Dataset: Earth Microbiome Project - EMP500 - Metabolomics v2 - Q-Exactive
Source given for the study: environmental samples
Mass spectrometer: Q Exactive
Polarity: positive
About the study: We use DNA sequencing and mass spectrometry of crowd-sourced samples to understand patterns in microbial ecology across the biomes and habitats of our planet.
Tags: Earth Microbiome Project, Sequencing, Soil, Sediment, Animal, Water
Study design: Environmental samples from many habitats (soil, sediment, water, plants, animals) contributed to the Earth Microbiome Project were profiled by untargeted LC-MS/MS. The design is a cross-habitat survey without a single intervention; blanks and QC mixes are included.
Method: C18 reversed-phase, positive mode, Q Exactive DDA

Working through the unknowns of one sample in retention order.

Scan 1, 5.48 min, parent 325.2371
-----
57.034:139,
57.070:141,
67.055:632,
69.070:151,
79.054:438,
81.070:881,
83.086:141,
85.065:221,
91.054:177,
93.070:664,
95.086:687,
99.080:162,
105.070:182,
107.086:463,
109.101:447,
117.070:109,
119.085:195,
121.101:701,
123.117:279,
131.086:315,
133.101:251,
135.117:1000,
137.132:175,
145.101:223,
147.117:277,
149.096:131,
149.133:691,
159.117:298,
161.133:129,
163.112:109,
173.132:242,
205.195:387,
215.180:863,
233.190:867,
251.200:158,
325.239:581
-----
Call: Probably MG 16:3, C19H32O4, as [M+H]+. Estimated probability 0.87.
Peak assignments: m/z 57.034 C3H5O+ | m/z 57.070 C4H9+ | m/z 67.055 C5H7+ | m/z 69.070 C5H9+ | m/z 79.054 C6H7+ | m/z 81.070 C6H9+ | m/z 83.086 C6H11+ | m/z 85.065 C5H9O+ | m/z 91.054 C7H7+ | m/z 93.070 C7H9+ | m/z 95.086 C7H11+ | m/z 99.080 C6H11O+ | m/z 105.070 C8H9+ | m/z 107.086 C8H11+ | m/z 109.101 C8H13+ | m/z 117.070 C9H9+ | m/z 119.085 C9H11+ | m/z 123.117 C9H15+ | m/z 131.086 C10H11+ | m/z 133.101 C10H13+ | m/z 135.117 C10H15+ | m/z 137.132 C10H17+ | m/z 145.101 C11H13+ | m/z 147.117 C11H15+ | m/z 149.096 C10H13O+ | m/z 149.133 C11H17+ | m/z 159.117 C12H15+ | m/z 161.133 C12H17+ | m/z 163.112 C11H15O+ | m/z 173.132 C13H17+ | m/z 205.195 C15H25+ | m/z 215.180 C16H23+ | m/z 233.190 C16H25O+ (C3H8O3 lost) | m/z 251.200 C16H27O2+ (C3H6O2 lost) | m/z 325.239 C19H33O4+ precursor

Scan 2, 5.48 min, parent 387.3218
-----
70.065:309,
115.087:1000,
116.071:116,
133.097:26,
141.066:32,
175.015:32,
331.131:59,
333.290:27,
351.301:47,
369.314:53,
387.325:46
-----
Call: [M+H]+ of C21H42N2O4; a weak lead is 3-hydroxyhexadecanoyl ornithine, CCCCCCCCCCCCCC(O)CC(=O)NC(CCCN)C(=O)O or something close to it. Likely class: Carboxylic acids and derivatives. Estimated probability 0.56.
Chance of each structure for C21H42N2O4 [M+H]+: 3-hydroxyhexadecanoyl ornithine, CCCCCCCCCCCCCC(O)CC(=O)NC(CCCN)C(=O)O 0.56 | something else 0.44
Peak assignments: m/z 70.065 C4H8N+ | m/z 115.087 C5H11N2O+ | m/z 116.071 C5H10NO2+ | m/z 351.301 C21H39N2O2+ (2 H2O lost) | m/z 387.325 C21H43N2O4+ precursor

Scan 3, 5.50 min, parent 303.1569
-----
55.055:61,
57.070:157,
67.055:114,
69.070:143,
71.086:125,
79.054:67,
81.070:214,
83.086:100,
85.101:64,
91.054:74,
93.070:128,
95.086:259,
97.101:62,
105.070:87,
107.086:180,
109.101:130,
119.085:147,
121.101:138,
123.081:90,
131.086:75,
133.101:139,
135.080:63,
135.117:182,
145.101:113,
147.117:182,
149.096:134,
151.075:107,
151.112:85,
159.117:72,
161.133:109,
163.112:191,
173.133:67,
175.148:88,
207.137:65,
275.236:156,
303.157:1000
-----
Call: Ion formula probably C16H24NaO4+. Estimated probability 0.52.
Peak assignments: m/z 55.055 C4H7+ | m/z 57.070 C4H9+ | m/z 67.055 C5H7+ | m/z 69.070 C5H9+ | m/z 71.086 C5H11+ | m/z 79.054 C6H7+ | m/z 81.070 C6H9+ | m/z 83.086 C6H11+ | m/z 85.101 C6H13+ | m/z 91.054 C7H7+ | m/z 93.070 C7H9+ | m/z 95.086 C7H11+ | m/z 97.101 C7H13+ | m/z 105.070 C8H9+ | m/z 107.086 C8H11+ | m/z 109.101 C8H13+ | m/z 119.085 C9H11+ | m/z 123.081 C8H11O+ | m/z 131.086 C10H11+ | m/z 133.101 C10H13+ | m/z 135.080 C9H11O+ | m/z 135.117 C10H15+ | m/z 145.101 C11H13+ | m/z 147.117 C11H15+ | m/z 149.096 C10H13O+ | m/z 151.075 C9H11O2+ | m/z 151.112 C10H15O+ | m/z 159.117 C12H15+ | m/z 161.133 C12H17+ | m/z 163.112 C11H15O+ | m/z 173.133 C13H17+ | m/z 175.148 C13H19+ | m/z 207.137 C13H19O2+ (C3H5NaO2 lost) | m/z 303.157 C16H24NaO4+ precursor

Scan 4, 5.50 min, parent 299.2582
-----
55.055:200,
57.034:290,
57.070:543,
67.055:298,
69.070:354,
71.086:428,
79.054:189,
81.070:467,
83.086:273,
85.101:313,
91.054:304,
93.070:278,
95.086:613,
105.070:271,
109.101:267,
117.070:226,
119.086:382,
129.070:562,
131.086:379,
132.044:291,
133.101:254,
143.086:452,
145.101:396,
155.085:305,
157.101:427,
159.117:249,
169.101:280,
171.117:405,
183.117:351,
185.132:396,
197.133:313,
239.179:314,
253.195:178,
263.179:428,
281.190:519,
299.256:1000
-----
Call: Ion formula probably C18H35O3+. Estimated probability 0.85.
Chance of each structure for C18H34O3 [M+H]+: FA 18:1+1O, CCCCCCCCC1OC1CCCCCCCC(=O)O 0.21 | something else 0.79
Peak assignments: m/z 55.055 C4H7+ | m/z 57.034 C3H5O+ | m/z 57.070 C4H9+ | m/z 67.055 C5H7+ | m/z 69.070 C5H9+ | m/z 71.086 C5H11+ | m/z 79.054 C6H7+ | m/z 81.070 C6H9+ | m/z 83.086 C6H11+ | m/z 85.101 C6H13+ | m/z 91.054 C7H7+ | m/z 93.070 C7H9+ | m/z 95.086 C7H11+ | m/z 105.070 C8H9+ | m/z 109.101 C8H13+ | m/z 117.070 C9H9+ | m/z 119.086 C9H11+ | m/z 131.086 C10H11+ | m/z 133.101 C10H13+ | m/z 145.101 C11H13+ | m/z 159.117 C12H15+ | m/z 299.256 C18H35O3+ precursor

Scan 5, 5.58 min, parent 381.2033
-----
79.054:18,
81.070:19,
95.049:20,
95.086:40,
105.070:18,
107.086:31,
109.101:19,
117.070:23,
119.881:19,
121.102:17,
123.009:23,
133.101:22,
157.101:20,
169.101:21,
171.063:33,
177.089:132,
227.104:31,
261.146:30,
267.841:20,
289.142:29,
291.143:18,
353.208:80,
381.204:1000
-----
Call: Ion C22H30NaO4+, likely [M+Na]+ of C22H30O4; structure open. Estimated probability 0.85.
Chance of each structure for C22H30O4 [M+Na]+: CC(C=CC=C(C)C(=O)CC12OC1(C)CC(O)CC2(C)C)=CC=CC=O (in silico) 0.17 | CCC=CCC(O)C=CC=CC#CC(O)CC=CCC=CCCOC=O 0.06 | something else 0.77
Peak assignments: m/z 79.054 C6H7+ | m/z 81.070 C6H9+ | m/z 95.049 C6H7O+ | m/z 95.086 C7H11+ | m/z 105.070 C8H9+ | m/z 107.086 C8H11+ | m/z 109.101 C8H13+ | m/z 117.070 C9H9+ | m/z 133.101 C10H13+ | m/z 157.101 C12H13+ | m/z 169.101 C13H13+ | m/z 171.063 C6H12NaO4+ | m/z 177.089 C9H14NaO2+ | m/z 227.104 C13H16NaO2+ | m/z 261.146 C14H22NaO3+ | m/z 289.142 C15H22NaO4+ (C7H8 lost) | m/z 353.208 C21H30NaO3+ (CO lost) | m/z 381.204 C22H30NaO4+ precursor

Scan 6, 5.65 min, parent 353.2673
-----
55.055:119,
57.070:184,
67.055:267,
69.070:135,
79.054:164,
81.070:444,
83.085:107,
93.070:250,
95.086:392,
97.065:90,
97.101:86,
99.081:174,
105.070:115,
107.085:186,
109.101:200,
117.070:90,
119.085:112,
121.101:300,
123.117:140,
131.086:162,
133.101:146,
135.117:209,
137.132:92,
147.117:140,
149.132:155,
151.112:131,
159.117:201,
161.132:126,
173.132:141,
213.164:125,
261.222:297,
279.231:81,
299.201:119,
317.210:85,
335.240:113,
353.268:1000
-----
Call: Tentatively the lipid MG 18:3 (C21H36O4, [M+H]+). Estimated probability 0.55.
Peak assignments: m/z 55.055 C4H7+ | m/z 57.070 C4H9+ | m/z 67.055 C5H7+ | m/z 69.070 C5H9+ | m/z 79.054 C6H7+ | m/z 81.070 C6H9+ | m/z 83.085 C6H11+ | m/z 93.070 C7H9+ | m/z 95.086 C7H11+ | m/z 97.065 C6H9O+ | m/z 97.101 C7H13+ | m/z 99.081 C6H11O+ | m/z 105.070 C8H9+ | m/z 107.085 C8H11+ | m/z 109.101 C8H13+ | m/z 117.070 C9H9+ | m/z 119.085 C9H11+ | m/z 123.117 C9H15+ | m/z 131.086 C10H11+ | m/z 133.101 C10H13+ | m/z 135.117 C10H15+ | m/z 137.132 C10H17+ | m/z 147.117 C11H15+ | m/z 149.132 C11H17+ | m/z 151.112 C10H15O+ | m/z 159.117 C12H15+ | m/z 161.132 C12H17+ | m/z 173.132 C13H17+ | m/z 261.222 C18H29O+ (C3H8O3 lost) | m/z 279.231 C18H31O2+ (C3H6O2 lost) | m/z 353.268 C21H37O4+ precursor

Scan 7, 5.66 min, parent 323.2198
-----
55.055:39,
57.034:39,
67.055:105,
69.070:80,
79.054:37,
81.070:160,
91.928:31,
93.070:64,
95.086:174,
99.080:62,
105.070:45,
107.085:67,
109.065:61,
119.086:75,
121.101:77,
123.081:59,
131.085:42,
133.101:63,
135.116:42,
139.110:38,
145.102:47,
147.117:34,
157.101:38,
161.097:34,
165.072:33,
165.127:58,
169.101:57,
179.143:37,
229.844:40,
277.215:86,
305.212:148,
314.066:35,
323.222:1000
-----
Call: Precursor loses CH2O2 to 277.215. Fragments with one fitting formula: 147.117 C11H15+, 135.116 C10H15+, 131.085 C10H11+, 123.081 C8H11O+, 119.086 C9H11+, 109.065 C7H9O+, 107.085 C8H11+, 105.070 C8H9+, 99.080 C6H11O+, 95.086 C7H11+, 93.070 C7H9+, 81.070 C6H9+, 79.054 C6H7+, 69.070 C5H9+, 67.055 C5H7+.

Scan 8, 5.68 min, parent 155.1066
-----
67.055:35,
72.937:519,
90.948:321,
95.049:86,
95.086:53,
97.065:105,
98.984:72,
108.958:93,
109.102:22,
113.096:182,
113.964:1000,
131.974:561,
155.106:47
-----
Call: Ion C9H15O2+, likely [M+H]+ of C9H14O2; structure open. Much of the strong signal is not assigned to this ion.

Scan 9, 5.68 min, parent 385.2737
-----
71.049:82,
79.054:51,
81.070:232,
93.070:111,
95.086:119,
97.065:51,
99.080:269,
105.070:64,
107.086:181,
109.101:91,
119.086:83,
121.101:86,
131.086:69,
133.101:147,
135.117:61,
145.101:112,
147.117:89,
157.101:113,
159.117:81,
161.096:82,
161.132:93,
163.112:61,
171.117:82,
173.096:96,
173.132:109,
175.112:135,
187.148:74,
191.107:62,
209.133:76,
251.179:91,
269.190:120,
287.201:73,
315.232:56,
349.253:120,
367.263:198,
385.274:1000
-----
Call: Tentatively CC(=O)C=CC(C)C1CCC2C3C(=O)C=C4CC(O)CCC4(C)C3CCC12C (C25H36O3, [M+H]+). Estimated probability 0.51.
Chance of each structure for C25H36O3 [M+H]+: CC(=O)C=CC(C)C1CCC2C3C(=O)C=C4CC(O)CCC4(C)C3CCC12C 0.51 | CC(=O)CCC(C)C1CCC2C3C4OC4C4=CC(=O)CCC4(C)C3CCC12C 0.04 | something else 0.45
Peak assignments: m/z 71.049 C4H7O+ | m/z 79.054 C6H7+ | m/z 81.070 C6H9+ | m/z 93.070 C7H9+ | m/z 95.086 C7H11+ | m/z 97.065 C6H9O+ | m/z 99.080 C6H11O+ | m/z 105.070 C8H9+ | m/z 107.086 C8H11+ | m/z 109.101 C8H13+ | m/z 119.086 C9H11+ | m/z 131.086 C10H11+ | m/z 133.101 C10H13+ | m/z 135.117 C10H15+ | m/z 145.101 C11H13+ | m/z 147.117 C11H15+ | m/z 157.101 C12H13+ | m/z 159.117 C12H15+ | m/z 161.096 C11H13O+ | m/z 161.132 C12H17+ | m/z 163.112 C11H15O+ | m/z 171.117 C13H15+ | m/z 173.096 C12H13O+ | m/z 173.132 C13H17+ | m/z 175.112 C12H15O+ | m/z 187.148 C14H19+ | m/z 191.107 C12H15O2+ | m/z 209.133 C16H17+ | m/z 251.179 C19H23+ | m/z 269.190 C19H25O+ | m/z 287.201 C19H27O2+ (C6H10O lost) | m/z 315.232 C21H31O2+ (C4H6O lost) | m/z 349.253 C25H33O+ (2 H2O lost) | m/z 367.263 C25H35O2+ (H2O lost) | m/z 385.274 C25H37O3+ precursor

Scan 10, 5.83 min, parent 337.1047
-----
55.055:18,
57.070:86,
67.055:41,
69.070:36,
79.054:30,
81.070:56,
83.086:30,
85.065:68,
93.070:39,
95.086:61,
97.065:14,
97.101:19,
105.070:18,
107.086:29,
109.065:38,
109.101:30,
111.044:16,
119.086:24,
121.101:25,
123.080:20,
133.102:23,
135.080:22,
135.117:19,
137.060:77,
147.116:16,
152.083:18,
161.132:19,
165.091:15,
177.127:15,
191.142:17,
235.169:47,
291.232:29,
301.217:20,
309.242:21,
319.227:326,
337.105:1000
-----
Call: Ion C18H18NaO5+, likely [M+Na]+ of C18H18O5; structure open. A better scan would help confirm this. Estimated probability 0.72.
Peak assignments: m/z 55.055 C4H7+ | m/z 57.070 C4H9+ | m/z 67.055 C5H7+ | m/z 69.070 C5H9+ | m/z 79.054 C6H7+ | m/z 81.070 C6H9+ | m/z 83.086 C6H11+ | m/z 85.065 C5H9O+ | m/z 93.070 C7H9+ | m/z 95.086 C7H11+ | m/z 97.065 C6H9O+ | m/z 97.101 C7H13+ | m/z 105.070 C8H9+ | m/z 107.086 C8H11+ | m/z 109.065 C7H9O+ | m/z 109.101 C8H13+ | m/z 111.044 C6H7O2+ | m/z 119.086 C9H11+ | m/z 123.080 C8H11O+ | m/z 133.102 C10H13+ | m/z 135.080 C9H11O+ | m/z 135.117 C10H15+ | m/z 137.060 C8H9O2+ | m/z 147.116 C11H15+ | m/z 165.091 C10H13O2+ | m/z 337.105 C18H18NaO5+ precursor

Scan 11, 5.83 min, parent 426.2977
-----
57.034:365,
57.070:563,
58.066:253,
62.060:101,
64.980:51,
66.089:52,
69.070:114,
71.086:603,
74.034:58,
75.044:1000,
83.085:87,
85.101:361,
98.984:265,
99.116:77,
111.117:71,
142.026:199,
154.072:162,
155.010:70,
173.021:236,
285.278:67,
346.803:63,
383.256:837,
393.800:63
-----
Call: Tentatively the lipid LPE O-15:0 (C20H44NO6P, [M+H]+). Estimated probability 0.60.
Peak assignments: m/z 57.034 C3H5O+ | m/z 57.070 C4H9+ | m/z 58.066 C3H8N+ | m/z 62.060 C2H8NO+ | m/z 69.070 C5H9+ | m/z 71.086 C5H11+ | m/z 75.044 C3H7O2+ | m/z 83.085 C6H11+ | m/z 85.101 C6H13+ | m/z 98.984 H4O4P+ | m/z 99.116 C7H15+ | m/z 111.117 C8H15+ | m/z 142.026 C2H9NO4P+ | m/z 155.010 C3H8O5P+ | m/z 173.021 C3H10O6P+ | m/z 285.278 C18H37O2+ | m/z 383.256 C18H40O6P+ (C2H5N lost)

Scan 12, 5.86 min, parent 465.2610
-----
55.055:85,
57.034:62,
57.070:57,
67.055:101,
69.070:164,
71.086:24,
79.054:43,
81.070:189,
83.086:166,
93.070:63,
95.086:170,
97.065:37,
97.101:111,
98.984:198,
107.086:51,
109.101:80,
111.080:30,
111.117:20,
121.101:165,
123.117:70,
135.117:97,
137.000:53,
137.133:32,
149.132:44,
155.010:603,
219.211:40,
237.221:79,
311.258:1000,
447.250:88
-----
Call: Ion formula probably C22H42O8P+. Likely class: Glycerophospholipids. Estimated probability 0.81.
Peak assignments: m/z 55.055 C4H7+ | m/z 57.034 C3H5O+ | m/z 57.070 C4H9+ | m/z 67.055 C5H7+ | m/z 69.070 C5H9+ | m/z 79.054 C6H7+ | m/z 81.070 C6H9+ | m/z 83.086 C6H11+ | m/z 93.070 C7H9+ | m/z 95.086 C7H11+ | m/z 97.101 C7H13+ | m/z 98.984 H4O4P+ | m/z 107.086 C8H11+ | m/z 109.101 C8H13+ | m/z 123.117 C9H15+ | m/z 135.117 C10H15+ | m/z 137.000 C3H6O4P+ | m/z 149.132 C11H17+ | m/z 155.010 C3H8O5P+ | m/z 237.221 C16H29O+ | m/z 311.258 C19H35O3+ | m/z 447.250 C22H40O7P+ (H2O lost)

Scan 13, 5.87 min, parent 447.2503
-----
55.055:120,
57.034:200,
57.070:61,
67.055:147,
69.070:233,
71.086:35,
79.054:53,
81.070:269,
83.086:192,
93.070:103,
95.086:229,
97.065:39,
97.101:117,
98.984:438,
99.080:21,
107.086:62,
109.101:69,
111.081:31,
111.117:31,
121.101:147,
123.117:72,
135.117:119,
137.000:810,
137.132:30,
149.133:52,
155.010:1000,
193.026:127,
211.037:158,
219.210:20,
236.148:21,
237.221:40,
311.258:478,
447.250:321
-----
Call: Ion formula probably C22H40O7P+. This ion alone may not settle the call. Estimated probability 0.79.
Peak assignments: m/z 55.055 C4H7+ | m/z 57.034 C3H5O+ | m/z 57.070 C4H9+ | m/z 67.055 C5H7+ | m/z 69.070 C5H9+ | m/z 79.054 C6H7+ | m/z 81.070 C6H9+ | m/z 83.086 C6H11+ | m/z 93.070 C7H9+ | m/z 95.086 C7H11+ | m/z 97.101 C7H13+ | m/z 98.984 H4O4P+ | m/z 107.086 C8H11+ | m/z 109.101 C8H13+ | m/z 123.117 C9H15+ | m/z 135.117 C10H15+ | m/z 137.000 C3H6O4P+ | m/z 149.133 C11H17+ | m/z 155.010 C3H8O5P+ | m/z 193.026 C6H10O5P+ | m/z 211.037 C6H12O6P+ | m/z 237.221 C16H29O+ | m/z 311.258 C19H35O3+ | m/z 447.250 C22H40O7P+ precursor

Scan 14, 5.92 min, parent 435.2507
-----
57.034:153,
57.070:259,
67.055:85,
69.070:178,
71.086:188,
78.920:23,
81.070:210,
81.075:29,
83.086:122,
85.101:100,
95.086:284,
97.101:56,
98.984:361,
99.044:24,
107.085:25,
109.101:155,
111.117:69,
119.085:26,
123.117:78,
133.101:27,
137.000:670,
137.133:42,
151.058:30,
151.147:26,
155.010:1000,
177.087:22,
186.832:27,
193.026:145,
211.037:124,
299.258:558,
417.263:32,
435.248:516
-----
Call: Candidate ion formulas, none certain: C21H40O7P+ 0.42. Fragments with one fitting formula: 123.117 C9H15+, 111.117 C8H15+, 109.101 C8H13+, 97.101 C7H13+, 95.086 C7H11+, 85.101 C6H13+, 83.086 C6H11+, 81.070 C6H9+, 71.086 C5H11+, 69.070 C5H9+, 67.055 C5H7+.

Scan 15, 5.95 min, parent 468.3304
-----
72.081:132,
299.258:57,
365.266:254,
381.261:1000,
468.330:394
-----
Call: Ion formula probably C24H47NNaO6+. A better scan would help confirm this. Estimated probability 0.71.
Peak assignments: m/z 72.081 C4H10N+ | m/z 299.258 C18H35O3+ | m/z 365.266 C20H38NaO4+ | m/z 381.261 C20H38NaO5+ (C4H9NO lost) | m/z 468.330 C24H47NNaO6+ precursor

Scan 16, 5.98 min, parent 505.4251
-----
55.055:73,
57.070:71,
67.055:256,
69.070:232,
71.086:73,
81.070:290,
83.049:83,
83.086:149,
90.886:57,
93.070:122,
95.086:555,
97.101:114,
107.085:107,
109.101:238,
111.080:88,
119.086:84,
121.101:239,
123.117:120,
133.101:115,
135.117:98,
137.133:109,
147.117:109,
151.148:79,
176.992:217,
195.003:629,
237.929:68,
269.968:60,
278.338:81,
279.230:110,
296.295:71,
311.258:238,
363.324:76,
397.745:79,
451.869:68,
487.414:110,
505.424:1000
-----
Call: Ion formula probably C32H57O4+. Estimated probability 0.79.
Peak assignments: m/z 55.055 C4H7+ | m/z 57.070 C4H9+ | m/z 67.055 C5H7+ | m/z 69.070 C5H9+ | m/z 71.086 C5H11+ | m/z 81.070 C6H9+ | m/z 83.049 C5H7O+ | m/z 83.086 C6H11+ | m/z 93.070 C7H9+ | m/z 95.086 C7H11+ | m/z 97.101 C7H13+ | m/z 107.085 C8H11+ | m/z 109.101 C8H13+ | m/z 111.080 C7H11O+ | m/z 119.086 C9H11+ | m/z 123.117 C9H15+ | m/z 133.101 C10H13+ | m/z 135.117 C10H15+ | m/z 137.133 C10H17+ | m/z 147.117 C11H15+ | m/z 151.148 C11H19+ | m/z 311.258 C19H35O3+ | m/z 487.414 C32H55O3+ (H2O lost) | m/z 505.424 C32H57O4+ precursor
